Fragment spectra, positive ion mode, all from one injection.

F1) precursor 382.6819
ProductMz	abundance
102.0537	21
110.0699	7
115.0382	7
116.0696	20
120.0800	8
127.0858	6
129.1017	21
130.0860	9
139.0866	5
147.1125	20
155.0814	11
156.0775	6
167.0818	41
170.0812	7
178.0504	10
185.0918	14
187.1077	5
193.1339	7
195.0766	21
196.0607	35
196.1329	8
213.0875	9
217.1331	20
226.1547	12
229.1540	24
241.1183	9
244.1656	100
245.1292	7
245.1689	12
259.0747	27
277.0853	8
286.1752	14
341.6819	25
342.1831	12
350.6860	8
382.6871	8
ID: By mass alone: 116.0696 C5H10NO2+, 102.0537 C4H8NO2+. RT = 221 s

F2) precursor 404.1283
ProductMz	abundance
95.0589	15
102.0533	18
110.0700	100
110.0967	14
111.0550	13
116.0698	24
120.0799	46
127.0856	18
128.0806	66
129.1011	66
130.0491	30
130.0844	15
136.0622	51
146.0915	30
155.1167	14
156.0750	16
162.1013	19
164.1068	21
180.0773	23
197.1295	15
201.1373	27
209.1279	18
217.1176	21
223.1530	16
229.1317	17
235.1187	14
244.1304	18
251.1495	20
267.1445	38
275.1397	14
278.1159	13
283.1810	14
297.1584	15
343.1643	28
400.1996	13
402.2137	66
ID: By mass alone: 116.0698 C5H10NO2+, 110.0967 C7H12N+, 102.0533 C4H8NO2+. RT = 222 s

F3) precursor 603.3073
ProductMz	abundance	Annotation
130.0495	3
136.0749	11	C8H10NO+
147.0759	16	C5H11N2O3+
169.1335	13	C9H17N2O+
197.1283	18	C10H17N2O2+
227.1027	4
233.1285	6
244.1290	100
245.1321	10
261.1235	4
360.1920	4
407.1923	8
504.2452	5	C24H34N5O7+
603.3130	39	C29H43N6O8+ (precursor)
ID: Likely CC(C)C(N)C(=O)N1CCCC1C(=O)NC(Cc1ccc(O)cc1)C(=O)N1CCCC1C(=O)NC(CCC(N)=O)C(=O)O or a close isomer (C29H42N6O8, [M+H]+). Class: Polypeptides. (p = 0.78). RT = 223 s.
Structure candidates for C29H42N6O8 [M+H]+, most likely first: 0.78 CC(C)C(N)C(=O)N1CCCC1C(=O)NC(Cc1ccc(O)cc1)C(=O)N1CCCC1C(=O)NC(CCC(N)=O)C(=O)O; 0.22 not listed

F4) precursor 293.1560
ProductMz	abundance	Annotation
98.0590	2
103.0531	9	C8H7+
107.0478	7	C7H7O+
110.0705	4
111.0549	5	C5H7N2O+
112.0851	3
116.0692	7	C5H10NO2+
120.0800	18
121.0827	2
128.0812	65	C5H10N3O+
129.0840	3
129.1013	5	C6H13N2O+
130.0845	2
131.0483	13	C9H7O+
136.0751	2
146.0585	3
146.0916	38	C5H12N3O2+
147.0955	4
149.0595	3
156.0768	2
163.0862	4	C9H11N2O+
166.0860	4	C9H12NO2+
170.0966	5	C12H12N+
188.1067	79	C12H14NO+
189.1102	9
234.1122	100	C13H16NO3+
235.1158	13
245.1281	8
262.1552	6
274.1905	5
277.1553	2
291.1453	3
ID: Likely formula C14H20N4O3 ([M+H]+, ion C14H21N4O3+). Class: Carboxylic acids and derivatives. (p = 0.82). RT = 225 s.
Structure candidates for C14H20N4O3 [M+H]+, most likely first: 0.16 N=C(N)NCCCC(=O)NC(Cc1ccccc1)C(=O)O (in silico); 0.84 not listed

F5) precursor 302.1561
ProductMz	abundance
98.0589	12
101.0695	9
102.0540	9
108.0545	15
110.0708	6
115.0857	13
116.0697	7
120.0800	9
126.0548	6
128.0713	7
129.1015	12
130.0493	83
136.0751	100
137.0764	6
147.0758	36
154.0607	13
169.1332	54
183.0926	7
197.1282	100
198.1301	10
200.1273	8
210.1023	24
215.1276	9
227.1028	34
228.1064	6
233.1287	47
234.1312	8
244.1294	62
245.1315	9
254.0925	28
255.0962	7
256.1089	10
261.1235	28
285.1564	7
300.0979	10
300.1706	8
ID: By mass alone: 116.0697 C5H10NO2+, 115.0857 C5H11N2O+, 102.0540 C4H8NO2+, 101.0695 C4H9N2O+. RT = 227 s

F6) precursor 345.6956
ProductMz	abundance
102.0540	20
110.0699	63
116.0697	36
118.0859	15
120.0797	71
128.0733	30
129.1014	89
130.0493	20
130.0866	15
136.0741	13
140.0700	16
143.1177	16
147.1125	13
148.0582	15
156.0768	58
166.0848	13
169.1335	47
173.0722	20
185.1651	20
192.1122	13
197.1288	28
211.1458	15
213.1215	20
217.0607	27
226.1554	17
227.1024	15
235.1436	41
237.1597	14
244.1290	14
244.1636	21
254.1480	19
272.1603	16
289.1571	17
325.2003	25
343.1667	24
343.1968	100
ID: By mass alone: 118.0859 C5H12NO2+, 116.0697 C5H10NO2+, 102.0540 C4H8NO2+. RT = 228 s

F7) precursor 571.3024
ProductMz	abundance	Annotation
98.0591	8	C5H8NO+
101.0698	6	C4H9N2O+
115.0855	6	C5H11N2O+
120.0800	58
126.0543	13	C6H8NO2+
185.0913	5	C8H13N2O3+
195.1136	7
197.1276	5	C10H17N2O2+
198.1240	8
213.0866	11
215.1392	22	C10H19N2O3+
216.0982	10
217.0818	10
217.1333	89	C13H17N2O+
218.1365	7
226.1184	29	C10H16N3O3+
230.1134	100
231.1166	9
234.1082	13	C8H16N3O5+
243.1336	15
244.1308	5	C15H18NO2+
245.1284	70
246.1321	7
261.1082	5
313.1501	5
314.1357	7
323.1714	6
329.1818	6
331.1611	70
332.1632	6
342.1842	5	C12H28N3O8+
358.1609	27	C15H24N3O7+
428.2137	99
429.2175	12
470.2397	9
571.3080	4	C25H43N6O9+ (precursor)
ID: Tentatively CCC(C)C(NC(=O)C(N)CCC(=O)O)C(=O)NC(C(=O)N1CCCC1C(=O)NC(CC(N)=O)C(=O)O)C(C)C or a related isomer (C25H42N6O9, [M+H]+). This scan alone may not settle the call. (p = 0.50). RT = 229 s.
Structure candidates for C25H42N6O9 [M+H]+, most likely first: 0.11 CCC(C)C(NC(=O)C(N)CCC(=O)O)C(=O)NC(C(=O)N1CCCC1C(=O)NC(CC(N)=O)C(=O)O)C(C)C; 0.89 not listed

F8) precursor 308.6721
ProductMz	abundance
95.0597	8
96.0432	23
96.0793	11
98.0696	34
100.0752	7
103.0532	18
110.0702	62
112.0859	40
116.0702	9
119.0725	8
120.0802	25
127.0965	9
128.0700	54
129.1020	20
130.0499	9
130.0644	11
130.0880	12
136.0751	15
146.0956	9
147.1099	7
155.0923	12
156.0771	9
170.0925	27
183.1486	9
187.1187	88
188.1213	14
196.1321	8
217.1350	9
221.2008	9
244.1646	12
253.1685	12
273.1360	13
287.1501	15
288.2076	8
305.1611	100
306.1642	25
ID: Not annotated. RT = 232 s

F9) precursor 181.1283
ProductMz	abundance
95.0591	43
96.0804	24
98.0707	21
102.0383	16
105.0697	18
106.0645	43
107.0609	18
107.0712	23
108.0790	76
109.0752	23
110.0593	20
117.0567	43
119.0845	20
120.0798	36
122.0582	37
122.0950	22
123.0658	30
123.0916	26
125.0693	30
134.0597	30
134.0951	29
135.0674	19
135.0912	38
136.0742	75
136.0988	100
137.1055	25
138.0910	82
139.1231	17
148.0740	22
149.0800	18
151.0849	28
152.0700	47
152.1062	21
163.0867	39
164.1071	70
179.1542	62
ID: No annotation. RT = 233 s

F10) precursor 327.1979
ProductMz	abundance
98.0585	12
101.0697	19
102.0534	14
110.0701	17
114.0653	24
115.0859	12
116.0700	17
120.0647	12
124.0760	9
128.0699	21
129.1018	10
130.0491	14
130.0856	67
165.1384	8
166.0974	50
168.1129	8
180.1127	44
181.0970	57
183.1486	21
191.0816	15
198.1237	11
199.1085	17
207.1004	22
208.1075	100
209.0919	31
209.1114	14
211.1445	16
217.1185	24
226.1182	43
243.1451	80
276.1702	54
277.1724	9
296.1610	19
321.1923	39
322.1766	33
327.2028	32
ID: By mass alone: 165.1384 C10H17N2+, 116.0700 C5H10NO2+, 115.0859 C5H11N2O+, 102.0534 C4H8NO2+, 101.0697 C4H9N2O+. RT = 236 s

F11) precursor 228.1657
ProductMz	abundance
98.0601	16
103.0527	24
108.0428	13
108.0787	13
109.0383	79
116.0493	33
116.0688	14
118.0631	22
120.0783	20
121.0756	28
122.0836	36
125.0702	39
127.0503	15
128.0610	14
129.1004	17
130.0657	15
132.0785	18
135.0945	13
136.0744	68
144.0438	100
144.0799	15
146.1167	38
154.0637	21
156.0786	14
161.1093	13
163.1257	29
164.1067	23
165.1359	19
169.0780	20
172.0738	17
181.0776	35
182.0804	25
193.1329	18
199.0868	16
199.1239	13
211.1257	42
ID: Unassigned. RT = 237 s

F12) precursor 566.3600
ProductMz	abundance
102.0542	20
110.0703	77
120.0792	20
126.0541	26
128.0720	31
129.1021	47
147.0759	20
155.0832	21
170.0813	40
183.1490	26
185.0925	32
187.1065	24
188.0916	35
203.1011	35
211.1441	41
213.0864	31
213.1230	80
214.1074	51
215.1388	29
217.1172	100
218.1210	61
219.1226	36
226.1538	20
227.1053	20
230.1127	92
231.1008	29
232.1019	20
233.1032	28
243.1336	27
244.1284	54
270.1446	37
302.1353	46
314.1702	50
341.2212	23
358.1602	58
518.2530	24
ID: By mass alone: 102.0542 C4H8NO2+. RT = 238 s

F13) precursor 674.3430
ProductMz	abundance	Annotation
143.1174	3
147.0758	12	C5H11N2O3+
171.1126	3
227.1025	3
233.1282	11	C13H17N2O2+
244.1290	100
245.1320	11
261.1230	7
268.1655	5
407.1923	3
504.2446	21
505.2475	5
674.3480	4	C32H48N7O9+ (precursor)
ID: Tentatively CC(N)C(=O)NC(C(=O)N1CCCC1C(=O)NC(Cc1ccc(O)cc1)C(=O)N1CCCC1C(=O)NC(CCC(N)=O)C(=O)O)C(C)C or a related isomer (C32H47N7O9, [M+H]+). (p = 0.52). RT = 238 s.
Structure candidates for C32H47N7O9 [M+H]+, most likely first: 0.52 CC(N)C(=O)NC(C(=O)N1CCCC1C(=O)NC(Cc1ccc(O)cc1)C(=O)N1CCCC1C(=O)NC(CCC(N)=O)C(=O)O)C(C)C; 0.48 not listed

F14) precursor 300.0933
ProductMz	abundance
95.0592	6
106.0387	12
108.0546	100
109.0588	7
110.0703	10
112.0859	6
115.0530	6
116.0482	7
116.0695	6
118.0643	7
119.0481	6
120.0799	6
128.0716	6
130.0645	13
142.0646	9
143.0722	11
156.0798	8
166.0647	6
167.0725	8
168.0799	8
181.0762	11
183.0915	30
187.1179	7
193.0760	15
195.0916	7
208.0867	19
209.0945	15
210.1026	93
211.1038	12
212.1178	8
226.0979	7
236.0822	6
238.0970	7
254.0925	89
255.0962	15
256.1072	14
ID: By mass alone: 128.0716 C6H10NO2+, 116.0695 C5H10NO2+. RT = 240 s

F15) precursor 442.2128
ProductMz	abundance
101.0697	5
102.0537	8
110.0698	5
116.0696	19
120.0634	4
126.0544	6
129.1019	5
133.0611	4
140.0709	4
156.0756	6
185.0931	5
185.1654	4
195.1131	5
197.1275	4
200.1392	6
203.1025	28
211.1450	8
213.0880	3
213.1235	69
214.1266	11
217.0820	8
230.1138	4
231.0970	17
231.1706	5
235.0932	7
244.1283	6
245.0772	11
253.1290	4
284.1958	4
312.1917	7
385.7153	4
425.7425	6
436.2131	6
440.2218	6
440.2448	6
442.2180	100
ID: By mass alone: 120.0634 C4H10NO3+, 116.0696 C5H10NO2+, 102.0537 C4H8NO2+, 101.0697 C4H9N2O+. Ranked ion formulas (unconfirmed): C24H32N3O3S+, score 0.18. RT = 242 s

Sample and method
Species: Photorhabdus or Xenorhabdus
Acquired on: impact
Preparation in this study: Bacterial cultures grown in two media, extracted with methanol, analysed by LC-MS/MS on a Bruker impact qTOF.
Study design: A screen of 114 Photorhabdus and Xenorhabdus strains from Thailand, each extracted with methanol after growth in two different media. The aim is to profile the secondary metabolites of the strains.
Run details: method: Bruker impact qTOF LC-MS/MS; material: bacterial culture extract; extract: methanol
Dataset: PhotoXeno Thai screen
